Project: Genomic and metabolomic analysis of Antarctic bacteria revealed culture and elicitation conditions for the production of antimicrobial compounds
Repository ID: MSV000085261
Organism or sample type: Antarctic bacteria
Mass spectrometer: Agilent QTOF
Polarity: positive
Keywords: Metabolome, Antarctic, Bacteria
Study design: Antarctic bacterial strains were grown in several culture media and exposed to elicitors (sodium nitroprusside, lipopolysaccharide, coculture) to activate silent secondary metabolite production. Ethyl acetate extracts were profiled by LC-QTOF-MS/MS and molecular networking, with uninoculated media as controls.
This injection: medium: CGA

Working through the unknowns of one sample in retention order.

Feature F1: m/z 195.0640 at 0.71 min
51.021=27 "C4H3+"
52.028=14
64.023=7
65.038=74 "C5H5+"
66.040=17
72.934=7
77.038=22 "C6H5+"
78.044=17
79.051=17
91.054=100 "C7H7+"
92.059=15
103.056=12
116.047=10
140.043=11
Interpretation: C10H11O4+; most likely C10H10O4 as [M+H]+. No structure assigned.
Ranked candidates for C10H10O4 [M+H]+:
Dimethyl terephthalate, COC(=O)c1ccc(C(=O)OC)cc1 0.15
something else 0.85

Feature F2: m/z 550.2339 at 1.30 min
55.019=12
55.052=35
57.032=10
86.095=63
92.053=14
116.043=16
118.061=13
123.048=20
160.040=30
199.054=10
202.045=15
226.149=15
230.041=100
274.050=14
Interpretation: Small ions: 86.095 C5H12N+, 57.032 C3H5O+, 55.019 C3H3O+. Often a marker: 86.095 (leucine or isoleucine immonium); isomers are possible.

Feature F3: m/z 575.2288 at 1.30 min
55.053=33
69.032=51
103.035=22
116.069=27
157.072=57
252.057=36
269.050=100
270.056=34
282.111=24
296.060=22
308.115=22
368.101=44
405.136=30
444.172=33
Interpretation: Small ions: 116.069 C5H10NO2+, 55.053 C4H7+.

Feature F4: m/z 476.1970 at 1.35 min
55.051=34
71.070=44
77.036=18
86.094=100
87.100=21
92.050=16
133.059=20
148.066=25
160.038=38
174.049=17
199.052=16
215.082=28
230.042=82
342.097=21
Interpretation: Small ions: 92.050 C6H6N+.

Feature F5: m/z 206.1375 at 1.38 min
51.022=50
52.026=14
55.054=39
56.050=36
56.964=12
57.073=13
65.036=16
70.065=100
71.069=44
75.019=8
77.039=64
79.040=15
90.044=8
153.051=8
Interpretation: Tentative formulas, best first: C9H20NO4+ (score 0.64, explains 52%). Under C9H20NO4+: fragment formulas: 79.040 C2H7O3+, 77.039 C6H5+, 55.054 C4H7+, 51.022 C4H3+.

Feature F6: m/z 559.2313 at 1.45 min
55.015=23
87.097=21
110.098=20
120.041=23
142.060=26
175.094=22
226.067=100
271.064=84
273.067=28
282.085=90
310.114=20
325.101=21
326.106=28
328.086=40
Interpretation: Small ions: 110.098 C7H12N+.

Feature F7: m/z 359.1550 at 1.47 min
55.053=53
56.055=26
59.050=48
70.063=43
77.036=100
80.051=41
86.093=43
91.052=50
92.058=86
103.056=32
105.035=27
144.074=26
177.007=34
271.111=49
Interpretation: Small ions: 80.051 C5H6N+, 70.063 C4H8N+, 59.050 C3H7O+, 55.053 C4H7+. Often a marker: 70.063 (proline immonium); isomers are possible.

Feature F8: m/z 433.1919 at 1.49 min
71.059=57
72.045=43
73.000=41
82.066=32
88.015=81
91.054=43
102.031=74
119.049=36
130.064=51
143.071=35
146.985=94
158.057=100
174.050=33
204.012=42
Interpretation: Small ions: 91.054 C7H7+, 82.066 C5H8N+, 72.045 C3H6NO+, 71.059 C3H7N2+. Often a marker: 91.054 (benzyl or tropylium); isomers are possible.

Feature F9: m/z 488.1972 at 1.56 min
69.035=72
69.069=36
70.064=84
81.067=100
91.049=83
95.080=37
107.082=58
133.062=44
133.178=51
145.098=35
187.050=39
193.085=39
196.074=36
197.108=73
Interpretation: Small ions: 70.064 C4H8N+, 69.069 C5H9+, 69.035 C4H5O+. Often a marker: 70.064 (proline immonium); isomers are possible.

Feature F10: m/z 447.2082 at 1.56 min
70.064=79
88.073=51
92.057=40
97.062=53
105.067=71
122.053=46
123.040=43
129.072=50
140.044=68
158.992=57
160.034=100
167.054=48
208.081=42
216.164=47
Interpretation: Small ions: 70.064 C4H8N+. Often a marker: 70.064 (proline immonium); isomers are possible.

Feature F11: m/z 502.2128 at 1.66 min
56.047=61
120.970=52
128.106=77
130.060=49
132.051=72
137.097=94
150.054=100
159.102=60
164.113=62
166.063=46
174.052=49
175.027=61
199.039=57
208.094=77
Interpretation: No confident match or formula.

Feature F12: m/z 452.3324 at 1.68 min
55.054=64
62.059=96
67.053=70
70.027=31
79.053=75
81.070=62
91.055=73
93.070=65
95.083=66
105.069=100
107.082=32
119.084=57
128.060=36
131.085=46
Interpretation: Small ions: 93.070 C7H9+, 91.055 C7H7+, 81.070 C6H9+, 62.059 C2H8NO+, 55.054 C4H7+. Often a marker: 91.055 (benzyl or tropylium); isomers are possible.

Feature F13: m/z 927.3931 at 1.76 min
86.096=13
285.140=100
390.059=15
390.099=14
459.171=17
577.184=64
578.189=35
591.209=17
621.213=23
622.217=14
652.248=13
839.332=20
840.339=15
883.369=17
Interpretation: Small ions: 86.096 C5H12N+.

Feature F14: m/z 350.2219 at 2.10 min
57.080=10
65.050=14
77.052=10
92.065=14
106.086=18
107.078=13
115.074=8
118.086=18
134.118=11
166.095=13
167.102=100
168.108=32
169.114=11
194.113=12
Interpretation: Small ions: 134.118 C6H16NO2+, 118.086 C5H12NO2+, 106.086 C4H12NO2+.

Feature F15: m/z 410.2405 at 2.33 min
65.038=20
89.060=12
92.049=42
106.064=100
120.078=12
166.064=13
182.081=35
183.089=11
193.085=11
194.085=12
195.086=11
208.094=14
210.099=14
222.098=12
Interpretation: Small ions: 89.060 C4H9O2+.
